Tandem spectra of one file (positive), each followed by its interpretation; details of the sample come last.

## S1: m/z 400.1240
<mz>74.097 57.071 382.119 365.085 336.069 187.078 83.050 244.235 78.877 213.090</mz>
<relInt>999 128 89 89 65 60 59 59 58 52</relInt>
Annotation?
Fragments with one fitting formula: 83.050 C5H7O+, 74.097 C4H12N+. Eluted at 1.7 min.

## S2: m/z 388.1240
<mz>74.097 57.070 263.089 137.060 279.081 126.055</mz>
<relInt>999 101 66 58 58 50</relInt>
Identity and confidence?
Tentative composition C16H22NO10+. This ion alone may not settle the call. (p = 0.85). Eluted at 1.7 min.
Peak assignments: 137.060: C8H9O2+; 126.055: C6H8NO2+; 74.097: C4H12N+; 57.070: C4H9+

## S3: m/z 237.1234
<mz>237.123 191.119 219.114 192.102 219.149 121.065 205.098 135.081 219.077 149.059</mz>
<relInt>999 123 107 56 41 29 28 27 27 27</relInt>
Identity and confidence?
Likely formula C12H16N2O3 ([M+H]+, ion C12H17N2O3+). (p = 0.71). Eluted at 1.7 min.
Peak assignments: 237.123: C12H17N2O3+ (precursor); 219.114: C12H15N2O2+ (loss of H2O); 205.098: C11H13N2O2+ (loss of CH4O); 192.102: C11H14NO2+ (loss of CH3NO); 191.119: C11H15N2O+ (loss of CH2O2); 149.059: C9H9O2+ (loss of C3H8N2O); 135.081: C9H11O+; 121.065: C8H9O+
Ranked candidates for C12H16N2O3 [M+H]+: Cyclobarbital, CCC1(C2=CCCCC2)C(=O)NC(=O)NC1=O 30%; other 70%

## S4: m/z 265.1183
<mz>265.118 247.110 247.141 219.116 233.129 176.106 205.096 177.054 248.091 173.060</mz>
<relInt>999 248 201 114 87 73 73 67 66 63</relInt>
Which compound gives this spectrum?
Ion formula C13H17N2O4+; adduct and structure open. This scan alone may not settle the call. Eluted at 1.7 min.

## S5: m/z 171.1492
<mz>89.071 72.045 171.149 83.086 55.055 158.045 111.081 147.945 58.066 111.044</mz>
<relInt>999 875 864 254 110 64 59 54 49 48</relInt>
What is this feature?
Likely formula C9H18N2O ([M+H]+, ion C9H19N2O+). (p = 0.88). Eluted at 1.7 min.
Peak assignments: 171.149: C9H19N2O+ (precursor); 111.081: C7H11O+ (loss of C2H8N2); 89.071: C3H9N2O+ (loss of C6H10); 83.086: C6H11+ (loss of C3H8N2O); 72.045: C3H6NO+ (loss of C6H13N); 58.066: C3H8N+; 55.055: C4H7+
Ranked candidates for C9H18N2O [M+H]+: 3-Cyclohexyl-1,1-dimethylurea, CN(C)C(=O)NC1CCCCC1 14%; other 86%

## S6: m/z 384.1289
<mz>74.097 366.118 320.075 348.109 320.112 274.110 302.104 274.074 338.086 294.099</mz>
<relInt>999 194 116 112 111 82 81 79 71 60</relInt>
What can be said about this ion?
Tentative composition C17H22NO9+. This scan alone may not settle the call. (p = 0.85). Eluted at 1.7 min.
Peak assignments: 348.109: C17H18NO7+ (loss of 2 H2O); 294.099: C14H16NO6+ (loss of C3H6O3); 74.097: C4H12N+

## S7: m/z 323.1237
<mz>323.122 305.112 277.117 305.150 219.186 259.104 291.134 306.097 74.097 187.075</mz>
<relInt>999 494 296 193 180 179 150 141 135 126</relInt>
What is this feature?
Fragments with one fitting formula: 74.097 C4H12N+. Eluted at 1.8 min.

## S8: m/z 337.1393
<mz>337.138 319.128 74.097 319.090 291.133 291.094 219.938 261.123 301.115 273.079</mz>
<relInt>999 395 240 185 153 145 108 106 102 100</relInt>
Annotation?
Tentative composition C16H21N2O6+. This scan alone may not settle the call. Eluted at 1.8 min.

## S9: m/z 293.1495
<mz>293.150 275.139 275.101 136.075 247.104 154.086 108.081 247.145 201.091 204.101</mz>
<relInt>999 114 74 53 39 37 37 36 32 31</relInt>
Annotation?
Likely formula C15H20N2O4 ([M+H]+, ion C15H21N2O4+). (p = 0.79). Eluted at 1.8 min.
Peak assignments: 293.150: C15H21N2O4+ (precursor); 275.139: C15H19N2O3+ (loss of H2O); 247.145: C14H19N2O2+ (loss of CH2O2); 201.091: C13H13O2+ (loss of C2H8N2O2); 154.086: C8H12NO2+; 136.075: C8H10NO+; 108.081: C7H10N+

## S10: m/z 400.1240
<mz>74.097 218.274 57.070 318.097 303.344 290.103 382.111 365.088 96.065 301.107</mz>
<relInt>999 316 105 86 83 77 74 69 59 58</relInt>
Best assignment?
Fragments with one fitting formula: 74.097 C4H12N+, 57.070 C4H9+. Eluted at 1.8 min.

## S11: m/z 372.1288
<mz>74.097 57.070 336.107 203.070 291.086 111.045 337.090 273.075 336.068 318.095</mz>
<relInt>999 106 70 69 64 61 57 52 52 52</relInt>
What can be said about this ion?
Likely formula C16H21NO9 ([M+H]+, ion C16H22NO9+). This scan alone may not settle the call. (p = 0.77). Eluted at 1.8 min.
Peak assignments: 111.045: C6H7O2+; 74.097: C4H12N+; 57.070: C4H9+

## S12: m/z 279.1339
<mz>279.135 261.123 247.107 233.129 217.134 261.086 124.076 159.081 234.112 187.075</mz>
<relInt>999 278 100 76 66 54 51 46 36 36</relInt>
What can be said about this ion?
Tentative composition C14H19N2O4+. Eluted at 1.8 min.

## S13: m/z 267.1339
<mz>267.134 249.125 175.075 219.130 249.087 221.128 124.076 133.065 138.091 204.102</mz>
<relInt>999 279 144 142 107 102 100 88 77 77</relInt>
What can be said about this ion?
Tentative composition C13H19N2O4+. (p = 0.85). Eluted at 1.8 min.
Peak assignments: 267.134: C13H19N2O4+ (precursor); 249.125: C13H17N2O3+ (loss of H2O); 204.102: C12H14NO2+ (loss of CH5NO2); 138.091: C8H12NO+; 133.065: C9H9O+; 124.076: C7H10NO+

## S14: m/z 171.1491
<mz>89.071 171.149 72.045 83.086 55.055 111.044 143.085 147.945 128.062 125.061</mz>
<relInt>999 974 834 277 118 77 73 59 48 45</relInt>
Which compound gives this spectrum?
Likely formula C9H18N2O ([M+H]+, ion C9H19N2O+). (p = 0.88). Eluted at 1.8 min.
Peak assignments: 171.149: C9H19N2O+ (precursor); 89.071: C3H9N2O+ (loss of C6H10); 83.086: C6H11+ (loss of C3H8N2O); 72.045: C3H6NO+ (loss of C6H13N); 55.055: C4H7+
Ranked candidates for C9H18N2O [M+H]+: 3-Cyclohexyl-1,1-dimethylurea, CN(C)C(=O)NC1CCCCC1 14%; other 86%

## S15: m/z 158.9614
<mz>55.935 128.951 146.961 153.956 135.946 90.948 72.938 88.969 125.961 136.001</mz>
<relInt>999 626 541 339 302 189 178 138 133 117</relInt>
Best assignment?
Likely inorganic or metal-containing ion. (p = 0.80). Eluted at 1.8 min.

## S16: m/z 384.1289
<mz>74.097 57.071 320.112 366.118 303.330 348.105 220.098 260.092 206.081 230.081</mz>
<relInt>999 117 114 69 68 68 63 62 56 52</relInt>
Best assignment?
Likely formula C17H21NO9 ([M+H]+, ion C17H22NO9+). This scan alone may not settle the call. (p = 0.77). Eluted at 1.8 min.
Peak assignments: 320.112: C13H20O9+•; 260.092: C14H14NO4+; 230.081: C13H12NO3+; 220.098: C12H14NO3+; 206.081: C11H12NO3+; 74.097: C4H12N+; 57.071: C4H9+
Ranked candidates for C17H21NO9 [M+H]+: CC(=O)OC1C(=O)NC2OC(=O)C34CC(=O)OC3C(O)C(O)(C(C)(C)C)C214 12%; other 88%

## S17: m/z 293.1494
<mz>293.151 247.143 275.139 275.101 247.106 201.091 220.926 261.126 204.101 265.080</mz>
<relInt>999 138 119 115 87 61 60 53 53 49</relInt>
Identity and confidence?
Tentative composition C15H21N2O4+. This scan alone may not settle the call. Eluted at 1.9 min.

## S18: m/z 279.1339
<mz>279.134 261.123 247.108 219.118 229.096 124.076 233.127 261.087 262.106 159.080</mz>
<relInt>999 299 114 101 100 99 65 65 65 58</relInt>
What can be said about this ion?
Tentative composition C14H19N2O4+. This scan alone may not settle the call. (p = 0.79). Eluted at 1.9 min.
Peak assignments: 279.134: C14H19N2O4+ (precursor); 261.123: C14H17N2O3+ (loss of H2O); 247.108: C13H15N2O3+ (loss of CH4O); 124.076: C7H10NO+

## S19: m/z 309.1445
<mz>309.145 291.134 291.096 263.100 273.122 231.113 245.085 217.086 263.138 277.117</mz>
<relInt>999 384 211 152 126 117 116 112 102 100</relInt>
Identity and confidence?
Tentative composition C15H21N2O5+. (p = 0.60). Eluted at 1.9 min.
Peak assignments: 309.145: C15H21N2O5+ (precursor); 231.113: C13H15N2O2+ (loss of C2H6O3); 217.086: C13H13O3+ (loss of C2H8N2O2)

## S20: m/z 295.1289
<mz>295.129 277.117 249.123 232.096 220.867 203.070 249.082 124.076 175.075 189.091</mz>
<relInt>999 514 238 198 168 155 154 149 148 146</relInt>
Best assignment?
Tentative composition C14H19N2O5+. Eluted at 2.0 min.

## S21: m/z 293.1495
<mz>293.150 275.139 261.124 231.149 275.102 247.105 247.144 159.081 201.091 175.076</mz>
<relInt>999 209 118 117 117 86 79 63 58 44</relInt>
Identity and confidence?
Tentative composition C15H21N2O4+. (p = 0.79). Eluted at 2.0 min.
Peak assignments: 293.150: C15H21N2O4+ (precursor); 275.139: C15H19N2O3+ (loss of H2O); 261.124: C14H17N2O3+ (loss of CH4O); 201.091: C13H13O2+ (loss of C2H8N2O2); 175.076: C11H11O2+; 159.081: C11H11O+

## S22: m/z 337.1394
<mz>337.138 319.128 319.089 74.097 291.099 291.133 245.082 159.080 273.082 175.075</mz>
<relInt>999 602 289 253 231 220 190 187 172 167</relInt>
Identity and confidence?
Mass differences fit C2H6O to 291.099. Fragments with one fitting formula: 159.080 C11H11O+. Eluted at 2.0 min.

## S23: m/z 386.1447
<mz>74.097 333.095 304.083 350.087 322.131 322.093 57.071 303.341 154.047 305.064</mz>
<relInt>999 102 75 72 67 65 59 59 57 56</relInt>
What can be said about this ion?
Tentative composition C17H24NO9+. This ion alone may not settle the call. (p = 0.82). Eluted at 2.0 min.
Peak assignments: 322.093: C15H16NO7+ (loss of C2H8O2); 304.083: C15H14NO6+ (loss of C2H10O3); 74.097: C4H12N+; 57.071: C4H9+

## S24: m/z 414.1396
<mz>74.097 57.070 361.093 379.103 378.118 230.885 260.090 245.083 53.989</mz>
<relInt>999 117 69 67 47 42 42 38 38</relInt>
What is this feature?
Candidate ion formulas, none certain: C18H24NO10+ (72% of fragment height). Under C18H24NO10+: fragment formulas: 379.103 C18H19O9+, 361.093 C18H17O8+, 57.070 C4H9+. Eluted at 2.0 min.

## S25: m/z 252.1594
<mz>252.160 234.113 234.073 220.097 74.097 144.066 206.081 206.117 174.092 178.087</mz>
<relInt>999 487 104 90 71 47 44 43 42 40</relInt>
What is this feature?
Tentative composition C14H22NO3+. Eluted at 2.0 min.

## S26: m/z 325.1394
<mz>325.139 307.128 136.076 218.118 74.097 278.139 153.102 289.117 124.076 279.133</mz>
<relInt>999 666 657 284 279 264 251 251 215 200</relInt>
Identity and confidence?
Ion formula C15H21N2O6+; adduct and structure open. (p = 0.98). Eluted at 2.0 min.
Peak assignments: 325.139: C15H21N2O6+ (precursor); 218.118: C13H16NO2+; 153.102: C8H13N2O+; 136.076: C8H10NO+; 124.076: C7H10NO+; 74.097: C4H12N+

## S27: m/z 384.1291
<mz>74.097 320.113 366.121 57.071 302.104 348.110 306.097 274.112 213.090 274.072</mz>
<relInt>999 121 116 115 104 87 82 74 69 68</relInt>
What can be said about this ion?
Tentative composition C17H22NO9+. This scan alone may not settle the call. (p = 0.83). Eluted at 2.0 min.
Peak assignments: 348.110: C17H18NO7+ (loss of 2 H2O); 320.113: C16H18NO6+ (loss of CH2O2 + H2O); 274.072: C14H12NO5+; 74.097: C4H12N+; 57.071: C4H9+

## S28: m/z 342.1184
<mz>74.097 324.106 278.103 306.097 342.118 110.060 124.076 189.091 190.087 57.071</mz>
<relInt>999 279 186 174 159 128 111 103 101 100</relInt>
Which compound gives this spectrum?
Likely formula C15H19NO8 ([M+H]+, ion C15H20NO8+). (p = 0.85). Eluted at 2.0 min.
Peak assignments: 342.118: C15H20NO8+ (precursor); 278.103: C14H16NO5+ (loss of CH2O2 + H2O); 190.087: C11H12NO2+; 189.091: C12H13O2+; 124.076: C7H10NO+; 110.060: C6H8NO+; 74.097: C4H12N+; 57.071: C4H9+

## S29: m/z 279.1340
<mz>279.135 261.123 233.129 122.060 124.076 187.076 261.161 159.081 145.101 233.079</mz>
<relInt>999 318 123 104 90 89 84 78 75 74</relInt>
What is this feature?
Tentative composition C14H19N2O4+. (p = 0.80). Eluted at 2.0 min.
Peak assignments: 279.135: C14H19N2O4+ (precursor); 233.129: C13H17N2O2+ (loss of CH2O2); 187.076: C12H11O2+ (loss of C2H8N2O2); 159.081: C11H11O+; 145.101: C11H13+; 124.076: C7H10NO+; 122.060: C7H8NO+

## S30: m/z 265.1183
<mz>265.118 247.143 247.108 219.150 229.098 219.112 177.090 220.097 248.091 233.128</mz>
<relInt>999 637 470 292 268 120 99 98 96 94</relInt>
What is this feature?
Tentative composition C13H17N2O4+. Eluted at 2.0 min.

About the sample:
Source given for the study: environmental samples
Mass spectrometer: Q Exactive
Preparation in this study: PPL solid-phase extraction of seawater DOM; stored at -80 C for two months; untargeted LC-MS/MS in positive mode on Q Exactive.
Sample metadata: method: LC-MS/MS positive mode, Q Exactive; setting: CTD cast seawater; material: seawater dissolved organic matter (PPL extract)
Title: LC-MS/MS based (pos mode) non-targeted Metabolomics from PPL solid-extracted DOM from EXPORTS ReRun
